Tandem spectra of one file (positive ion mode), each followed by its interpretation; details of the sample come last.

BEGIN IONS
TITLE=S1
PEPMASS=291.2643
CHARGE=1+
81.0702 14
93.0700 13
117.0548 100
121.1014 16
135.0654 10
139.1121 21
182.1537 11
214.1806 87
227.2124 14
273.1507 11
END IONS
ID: Low-mass fragments fit 81.0702 C6H9+. RT 7.7 min.

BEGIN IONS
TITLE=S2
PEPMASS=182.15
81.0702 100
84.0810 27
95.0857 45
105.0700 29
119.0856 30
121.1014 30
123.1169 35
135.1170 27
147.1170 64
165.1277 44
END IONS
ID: Unassigned. RT 7.7 min.

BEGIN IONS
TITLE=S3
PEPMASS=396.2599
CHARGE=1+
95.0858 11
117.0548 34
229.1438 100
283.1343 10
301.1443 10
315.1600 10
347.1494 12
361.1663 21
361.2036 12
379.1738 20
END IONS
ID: Low-mass fragments fit 117.0548 C5H9O3+, 95.0858 C7H11+. RT 7.7 min.

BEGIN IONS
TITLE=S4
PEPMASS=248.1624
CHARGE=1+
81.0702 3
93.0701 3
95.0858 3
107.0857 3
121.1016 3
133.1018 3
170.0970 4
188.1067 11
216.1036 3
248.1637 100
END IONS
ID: Low-mass fragments fit 121.1016 C9H13+, 107.0857 C8H11+, 95.0858 C7H11+, 93.0701 C7H9+, 81.0702 C6H9+. RT 7.7 min.

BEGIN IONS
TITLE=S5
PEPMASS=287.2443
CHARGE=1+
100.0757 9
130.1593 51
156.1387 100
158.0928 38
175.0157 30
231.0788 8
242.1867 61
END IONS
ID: Low-mass fragments fit 158.0928 C6H12N3O2+, 156.1387 C9H18NO+, 130.1593 C8H20N+, 100.0757 C5H10NO+. RT 7.7 min.

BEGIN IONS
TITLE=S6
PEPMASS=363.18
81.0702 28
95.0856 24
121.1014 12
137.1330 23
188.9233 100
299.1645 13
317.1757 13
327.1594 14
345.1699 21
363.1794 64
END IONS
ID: Low-mass fragments fit 137.1330 C10H17+, 121.1014 C9H13+, 95.0856 C7H11+, 81.0702 C6H9+. RT 7.7 min.

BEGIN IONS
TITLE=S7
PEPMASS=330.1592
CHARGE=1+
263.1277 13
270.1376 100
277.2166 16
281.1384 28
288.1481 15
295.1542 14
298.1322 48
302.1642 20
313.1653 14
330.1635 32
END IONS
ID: Reads as calcium adduct ion (CaC14H28NO5+). RT 7.7 min.

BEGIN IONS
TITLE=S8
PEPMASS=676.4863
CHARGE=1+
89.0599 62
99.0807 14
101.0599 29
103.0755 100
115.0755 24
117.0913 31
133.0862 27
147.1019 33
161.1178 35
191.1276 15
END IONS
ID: Low-mass fragments fit 161.1178 C8H17O3+, 147.1019 C7H15O3+, 133.0862 C6H13O3+, 117.0913 C6H13O2+, 115.0755 C6H11O2+, 103.0755 C5H11O2+, 101.0599 C5H9O2+, 99.0807 C6H11O+, 89.0599 C4H9O2+. Commonly read as 133.0862 (polyethylene glycol unit), 89.0599 (polyethylene glycol unit), though other structures fit. RT 7.7 min.

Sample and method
Source given for the study: environmental samples
MS platform: Q Exactive
This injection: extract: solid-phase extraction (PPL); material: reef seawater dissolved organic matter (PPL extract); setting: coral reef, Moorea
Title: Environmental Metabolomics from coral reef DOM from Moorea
